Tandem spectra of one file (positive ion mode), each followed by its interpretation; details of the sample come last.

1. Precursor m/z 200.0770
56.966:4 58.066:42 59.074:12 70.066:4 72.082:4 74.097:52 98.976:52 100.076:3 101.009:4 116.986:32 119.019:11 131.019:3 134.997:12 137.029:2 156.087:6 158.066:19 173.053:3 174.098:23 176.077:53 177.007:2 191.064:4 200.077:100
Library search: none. No formula scored well. Precursor loses C2H2O to 158.066, CO2 to 156.087. Energy setting: 27.5.

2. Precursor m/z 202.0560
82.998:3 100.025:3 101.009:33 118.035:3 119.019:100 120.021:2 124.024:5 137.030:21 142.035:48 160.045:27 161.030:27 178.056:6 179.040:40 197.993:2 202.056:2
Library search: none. No formula scored well. Precursor loses C2H2O to 160.045, C2H4O2 to 142.035. Energy setting: 27.5.

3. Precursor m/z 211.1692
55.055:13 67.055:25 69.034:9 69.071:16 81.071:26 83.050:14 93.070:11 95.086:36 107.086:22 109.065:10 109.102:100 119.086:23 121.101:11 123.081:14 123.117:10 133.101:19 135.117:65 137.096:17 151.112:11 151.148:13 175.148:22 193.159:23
Ion C13H23O2+, likely [M+H]+ of C13H22O2; structure open. Energy setting: 27.5.
Peak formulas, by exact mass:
  55.055 C4H7+
  67.055 C5H7+
  69.034 C4H5O+
  69.071 C5H9+
  81.071 C6H9+
  83.050 C5H7O+
  93.070 C7H9+
  95.086 C7H11+
  107.086 C8H11+
  109.065 C7H9O+
  109.102 C8H13+
  121.101 C9H13+
  123.081 C8H11O+
  123.117 C9H15+
  133.101 C10H13+
  135.117 C10H15+
  137.096 C9H13O+
  151.112 C10H15O+
  151.148 C11H19+
  175.148 C13H19+
  193.159 C13H21O+

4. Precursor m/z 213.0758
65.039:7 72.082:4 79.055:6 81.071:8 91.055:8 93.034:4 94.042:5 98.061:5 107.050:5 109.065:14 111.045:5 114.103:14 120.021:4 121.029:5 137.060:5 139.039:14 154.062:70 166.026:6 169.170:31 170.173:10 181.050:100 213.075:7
Tentatively Methyl syringate, COC(=O)c1cc(OC)c(O)c(OC)c1 (C10H12O5, [M+H]+). Class: Benzene and substituted derivatives. Energy setting: 27.5.
Structure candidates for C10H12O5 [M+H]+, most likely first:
  Methyl syringate, COC(=O)c1cc(OC)c(O)c(OC)c1, p=0.69
  methyl 3,4-dihydroxy-5-methoxy-2-methylbenzoate, COC(=O)c1cc(OC)c(O)c(O)c1C, p=0.04
  none of these, p=0.27
Peak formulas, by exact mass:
  65.039 C5H5+
  79.055 C6H7+
  81.071 C6H9+
  91.055 C7H7+
  107.050 C7H7O+
  109.065 C7H9O+
  111.045 C6H7O2+
  121.029 C7H5O2+
  137.060 C8H9O2+
  139.039 C7H7O3+
  154.062 C8H10O3+•
  181.050 C9H9O4+
  213.075 C10H13O5+ precursor

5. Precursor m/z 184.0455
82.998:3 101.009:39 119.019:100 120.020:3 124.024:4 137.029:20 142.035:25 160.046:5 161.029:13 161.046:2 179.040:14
Reads as magnesium adduct ion (MgC6H10NO4+). Energy setting: 27.5.

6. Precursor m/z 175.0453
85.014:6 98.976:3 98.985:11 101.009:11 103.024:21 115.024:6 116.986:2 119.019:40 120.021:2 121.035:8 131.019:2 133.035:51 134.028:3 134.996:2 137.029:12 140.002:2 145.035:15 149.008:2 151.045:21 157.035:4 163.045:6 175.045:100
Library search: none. No formula scored well. Precursor loses CH2O to 145.035, C2H2O to 133.035, C2H4O2 to 115.024. Energy setting: 27.5.

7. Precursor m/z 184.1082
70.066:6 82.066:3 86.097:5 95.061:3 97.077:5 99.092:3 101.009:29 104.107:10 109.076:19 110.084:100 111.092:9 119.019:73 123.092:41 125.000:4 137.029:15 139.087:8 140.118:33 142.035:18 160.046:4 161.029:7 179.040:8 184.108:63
Tentative composition C8H14N3O2+. Class: Carboxylic acids and derivatives. Energy setting: 27.5.
Peak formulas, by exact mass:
  70.066 C4H8N+
  86.097 C5H12N+
  97.077 C5H9N2+
  109.076 C6H9N2+
  111.092 C6H11N2+
  123.092 C7H11N2+
  139.087 C7H11N2O+
  140.118 C7H14N3+
  184.108 C8H14N3O2+ precursor

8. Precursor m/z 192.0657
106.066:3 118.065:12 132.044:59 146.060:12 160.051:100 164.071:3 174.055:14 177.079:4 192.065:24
Ion C10H10NO3+, likely [M+H]+ of C10H9NO3; structure open. Energy setting: 27.5.

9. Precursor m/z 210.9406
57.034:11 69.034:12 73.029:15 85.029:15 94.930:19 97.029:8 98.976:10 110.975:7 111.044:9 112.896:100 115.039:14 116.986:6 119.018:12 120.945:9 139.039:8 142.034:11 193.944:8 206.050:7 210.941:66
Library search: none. No formula scored well. Energy setting: 27.5.

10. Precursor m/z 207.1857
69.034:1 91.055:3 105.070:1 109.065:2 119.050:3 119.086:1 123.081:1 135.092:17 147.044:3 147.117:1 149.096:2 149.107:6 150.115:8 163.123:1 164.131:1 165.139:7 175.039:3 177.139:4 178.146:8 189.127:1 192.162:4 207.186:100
Ion C13H23N2+, likely [M+H]+ of C13H22N2; structure open. Energy setting: 27.5.
Peak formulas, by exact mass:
  91.055 C7H7+
  105.070 C8H9+
  119.086 C9H11+
  135.092 C8H11N2+
  147.117 C11H15+
  149.107 C9H13N2+
  150.115 C9H14N2+•
  163.123 C10H15N2+
  165.139 C10H17N2+
  177.139 C11H17N2+
  178.146 C11H18N2+•
  192.162 C12H20N2+•
  207.186 C13H23N2+ precursor

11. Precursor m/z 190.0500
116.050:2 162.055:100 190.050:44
[M+H]+ of C10H7NO3, probably Kynurenic acid, O=C(O)c1cc(=O)c2ccccc2[nH]1. Class: Quinolines and derivatives. Energy setting: 27.5.
Structure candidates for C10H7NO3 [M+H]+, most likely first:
  Kynurenic acid, O=C(O)c1cc(=O)c2ccccc2[nH]1, p=0.78
  8-hydroxy-2-quinolinecarboxylic acid, O=C(O)c1ccc2cccc(O)c2n1, p=0.05
  none of these, p=0.17
Peak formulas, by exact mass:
  162.055 C9H8NO2+
  190.050 C10H8NO3+ precursor

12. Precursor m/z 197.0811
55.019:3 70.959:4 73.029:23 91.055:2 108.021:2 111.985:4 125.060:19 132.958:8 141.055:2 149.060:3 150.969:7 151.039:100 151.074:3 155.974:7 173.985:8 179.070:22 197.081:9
Tentatively beta-Hydroxypropiovanillone, COc1cc(C(=O)CCO)ccc1O (C10H12O4, [M+H]+). Class: Organooxygen compounds. Energy setting: 27.5.
Structure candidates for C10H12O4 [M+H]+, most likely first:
  beta-Hydroxypropiovanillone, COc1cc(C(=O)CCO)ccc1O, p=0.62
  none of these, p=0.38
Peak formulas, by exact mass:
  73.029 C3H5O2+
  125.060 C7H9O2+
  151.039 C8H7O3+
  179.070 C10H11O3+
  197.081 C10H13O4+ precursor

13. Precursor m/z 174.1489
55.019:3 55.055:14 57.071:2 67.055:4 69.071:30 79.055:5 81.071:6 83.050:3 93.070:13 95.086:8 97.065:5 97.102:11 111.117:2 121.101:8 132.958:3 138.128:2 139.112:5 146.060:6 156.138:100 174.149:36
Tentatively 9-aminononanoic acid, NCCCCCCCCC(=O)O (C9H19NO2, [M+H]+). Energy setting: 27.5.
Structure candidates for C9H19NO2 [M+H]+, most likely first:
  9-aminononanoic acid, NCCCCCCCCC(=O)O, p=0.66
  none of these, p=0.34
Peak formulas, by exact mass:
  55.055 C4H7+
  67.055 C5H7+
  69.071 C5H9+
  79.055 C6H7+
  81.071 C6H9+
  93.070 C7H9+
  95.086 C7H11+
  97.065 C6H9O+
  97.102 C7H13+
  121.101 C9H13+
  139.112 C9H15O+
  156.138 C9H18NO+
  174.149 C9H20NO2+ precursor

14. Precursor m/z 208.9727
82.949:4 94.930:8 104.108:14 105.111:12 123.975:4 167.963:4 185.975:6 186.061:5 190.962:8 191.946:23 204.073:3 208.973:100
Likely inorganic or metal-containing ion. Energy setting: 27.5.

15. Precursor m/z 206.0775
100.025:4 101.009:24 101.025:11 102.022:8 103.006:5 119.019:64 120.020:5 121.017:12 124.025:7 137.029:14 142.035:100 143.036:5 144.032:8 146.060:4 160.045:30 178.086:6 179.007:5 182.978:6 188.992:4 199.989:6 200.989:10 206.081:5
Reads as magnesium adduct ion (MgC8H12N3O2+). Energy setting: 27.5.

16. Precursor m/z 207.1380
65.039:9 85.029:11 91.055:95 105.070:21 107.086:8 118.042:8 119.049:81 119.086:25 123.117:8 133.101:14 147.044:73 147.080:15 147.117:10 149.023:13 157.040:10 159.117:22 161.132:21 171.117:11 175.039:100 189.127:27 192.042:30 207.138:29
Ion formula C13H19O2+; adduct and structure open. Energy setting: 27.5.
Structure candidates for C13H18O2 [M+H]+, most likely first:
  3,5,5-trimethyl-4-[(E)-3-oxobut-1-enyl]cyclohex-2-en-1-one, CC(=O)C=CC1C(C)=CC(=O)CC1(C)C, p=0.08
  4-Oxo-b-ionone, CC(=O)C=CC1=C(C)C(=O)CCC1(C)C, p=0.03
  none of these, p=0.89
Peak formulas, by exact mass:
  65.039 C5H5+
  85.029 C4H5O2+
  91.055 C7H7+
  105.070 C8H9+
  107.086 C8H11+
  119.049 C8H7O+
  119.086 C9H11+
  123.117 C9H15+
  133.101 C10H13+
  147.080 C10H11O+
  147.117 C11H15+
  159.117 C12H15+
  161.132 C12H17+
  171.117 C13H15+
  189.127 C13H17O+
  207.138 C13H19O2+ precursor

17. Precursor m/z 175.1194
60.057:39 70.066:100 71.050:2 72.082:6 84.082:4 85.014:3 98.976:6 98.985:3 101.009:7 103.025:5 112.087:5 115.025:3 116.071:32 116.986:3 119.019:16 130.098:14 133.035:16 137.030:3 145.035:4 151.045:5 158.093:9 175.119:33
[M+H]+ of C6H14N4O2, probably Arginine, NC(N)=NCCCC(N)C(=O)O. Class: Carboxylic acids and derivatives. Energy setting: 27.5.
Structure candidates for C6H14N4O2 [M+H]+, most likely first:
  Arginine, NC(N)=NCCCC(N)C(=O)O, p=0.85
  none of these, p=0.15
Peak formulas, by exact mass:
  70.066 C4H8N+
  72.082 C4H10N+
  112.087 C5H10N3+
  116.071 C5H10NO2+ from *CCCC(N)C(=O)O
  130.098 C5H12N3O+
  158.093 C6H12N3O2+
  175.119 C6H15N4O2+ precursor

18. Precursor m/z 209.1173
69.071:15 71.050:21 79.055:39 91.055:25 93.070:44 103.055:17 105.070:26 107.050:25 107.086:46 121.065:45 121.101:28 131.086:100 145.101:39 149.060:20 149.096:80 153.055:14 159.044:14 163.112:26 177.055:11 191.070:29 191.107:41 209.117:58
[M+H-H2O]+ of C12H18O4; a weak lead is 12-hydroxyjasmonic acid, O=C(O)CC1CCC(=O)C1CC=CCCO or something close to it. Energy setting: 27.5.
Structure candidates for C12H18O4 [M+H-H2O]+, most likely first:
  12-hydroxyjasmonic acid, O=C(O)CC1CCC(=O)C1CC=CCCO, p=0.23
  4'-hydroxyjasmonic acid, CC(O)C=CCC1C(=O)CCC1CC(=O)O, p=0.06
  none of these, p=0.71
Peak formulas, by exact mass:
  69.071 C5H9+
  71.050 C4H7O+
  79.055 C6H7+
  91.055 C7H7+
  93.070 C7H9+
  103.055 C8H7+
  105.070 C8H9+
  107.050 C7H7O+
  107.086 C8H11+
  121.065 C8H9O+
  121.101 C9H13+
  131.086 C10H11+
  145.101 C11H13+
  149.060 C9H9O2+
  149.096 C10H13O+
  153.055 C8H9O3+
  163.112 C11H15O+
  191.107 C12H15O2+
  209.117 C12H17O3+ precursor

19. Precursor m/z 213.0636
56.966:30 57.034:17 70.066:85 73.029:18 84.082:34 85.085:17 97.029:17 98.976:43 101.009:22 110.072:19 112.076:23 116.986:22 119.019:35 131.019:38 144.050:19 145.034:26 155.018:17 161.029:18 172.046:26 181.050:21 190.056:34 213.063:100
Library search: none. No formula scored well. Fragments with one fitting formula: 110.072 C5H8N3+. Energy setting: 27.5.

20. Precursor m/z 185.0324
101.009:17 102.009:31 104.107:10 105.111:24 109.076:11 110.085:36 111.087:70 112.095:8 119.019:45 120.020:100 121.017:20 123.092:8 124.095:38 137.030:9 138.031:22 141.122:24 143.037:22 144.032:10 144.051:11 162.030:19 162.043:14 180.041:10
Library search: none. No formula scored well. Precursor loses CH2O2 + H2O to 121.017. Energy setting: 27.5.

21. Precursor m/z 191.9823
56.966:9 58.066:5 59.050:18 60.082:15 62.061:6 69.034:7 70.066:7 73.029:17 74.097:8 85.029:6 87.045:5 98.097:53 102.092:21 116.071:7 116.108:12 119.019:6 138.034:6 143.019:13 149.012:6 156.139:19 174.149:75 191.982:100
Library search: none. No formula scored well. Energy setting: 27.5.

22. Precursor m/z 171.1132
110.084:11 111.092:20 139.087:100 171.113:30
Tentative composition C8H15N2O2+. Energy setting: 27.5.
Peak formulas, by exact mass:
  111.092 C6H11N2+
  139.087 C7H11N2O+
  171.113 C8H15N2O2+ precursor

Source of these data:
Species named by the depositors: Rostellularia procumbens
Instrument: Q Exactive
Study: Reference metabolome of Rostellularia procumbens, several tissues, redundant spectra removed
